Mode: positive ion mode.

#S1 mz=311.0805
(156.0757, 999)[C6H10N3O2+ (*Nc1cc(OC)nc(OC)n1)] (156.0100, 410)[C4H4N4OS+•] (108.0432, 340)[C4H4N4+•] (311.0811, 206)[C12H15N4O4S+ (precursor)] (154.0593, 122) (173.0570, 100) (218.0232, 96)[C6H8N3O4S+ (*S(=O)(=O)Nc1cc(OC)nc(OC)n1)] (155.0678, 94) (157.0772, 92) (245.1028, 87)[C12H13N4O2+] (92.0488, 86)[C6H6N+ (*c1ccc(N)cc1)] (141.0517, 55) (127.0481, 44)
Call: Likely Sulfadimethoxine, COc1cc(NS(=O)(=O)c2ccc(N)cc2)nc(OC)n1 (C12H14N4O4S, [M+H]+). Likely class: Benzene and substituted derivatives. Observed at 4.3 min.
Structure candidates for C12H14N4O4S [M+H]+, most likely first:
Sulfadimethoxine, COc1cc(NS(=O)(=O)c2ccc(N)cc2)nc(OC)n1: 79%
sulphamoprine, COc1cc(OC)nc(NS(=O)(=O)c2ccc(N)cc2)n1: 9%
Sulfadoxine, COc1ncnc(NS(=O)(=O)c2ccc(N)cc2)c1OC: 5%
none of these: 7%

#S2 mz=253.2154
(253.2153, 999)[C16H29O2+ (precursor)] (125.0590, 343)[C7H9O2+] (141.0903, 225)[C8H13O2+] (155.1064, 100)[C9H15O2+] (139.0729, 97) (97.0640, 71)[C6H9O+] (109.0654, 70)[C7H9O+] (79.0535, 47)[C6H7+] (153.0903, 43)[C9H13O2+] (143.0729, 34) (127.0701, 31) (81.0686, 28) (95.0858, 27)[C7H11+] (107.0849, 25)[C8H11+]
Call: Ion C16H29O2+, likely [M+H]+ of C16H28O2; structure open. Observed at 7.1 min.

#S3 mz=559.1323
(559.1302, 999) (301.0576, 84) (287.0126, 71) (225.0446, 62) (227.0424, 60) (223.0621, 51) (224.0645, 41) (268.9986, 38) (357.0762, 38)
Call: Reads as siloxane background ion. This scan alone may not settle the call. Observed at 9.0 min.

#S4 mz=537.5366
(282.2790, 999)[C18H36NO+] (299.3060, 253)[C18H39N2O+] (283.2821, 190) (281.2940, 162)[C18H37N2+] (300.3112, 67) (537.5286, 48)
Call: [M+H]+ of C34H68N2O2; a weak lead is N-[2-(hexadecanoylamino)ethyl]hexadecanamide, CCCCCCCCCCCCCCCC(=O)NCCNC(=O)CCCCCCCCCCCCCCC or something close to it. Likely class: Fatty Acyls. Observed at 11.9 min.
Structure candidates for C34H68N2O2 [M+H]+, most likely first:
N-[2-(hexadecanoylamino)ethyl]hexadecanamide, CCCCCCCCCCCCCCCC(=O)NCCNC(=O)CCCCCCCCCCCCCCC: 68%
none of these: 32%

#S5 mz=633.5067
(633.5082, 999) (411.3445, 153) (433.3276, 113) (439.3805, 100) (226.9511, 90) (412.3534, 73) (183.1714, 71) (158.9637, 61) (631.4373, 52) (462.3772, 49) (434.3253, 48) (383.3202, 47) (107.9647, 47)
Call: The ion is C37H70NaO6+. This scan alone may not settle the call. Observed at 13.1 min.

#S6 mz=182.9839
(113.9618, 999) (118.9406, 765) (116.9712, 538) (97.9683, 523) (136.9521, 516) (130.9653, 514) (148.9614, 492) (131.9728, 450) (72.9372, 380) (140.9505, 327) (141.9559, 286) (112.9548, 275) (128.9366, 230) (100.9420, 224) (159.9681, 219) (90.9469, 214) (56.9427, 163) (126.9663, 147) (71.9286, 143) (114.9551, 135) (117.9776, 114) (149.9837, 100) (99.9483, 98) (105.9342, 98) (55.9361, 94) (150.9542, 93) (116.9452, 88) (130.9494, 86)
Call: Reads as inorganic or metal-containing ion. Observed at 13.4 min.

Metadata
Source given for the study: food metagenome
Acquired on: maXis
Extract: ethanol-water (19:1)
Method: C18 reverse phase UHPLC, ESI positive, Bruker maXis impact HD
Material: Candy_NFS
Food category: food_source_plant
Setting: solid material, frozen
Study: GFOP - Food - Beverage - Data set 1
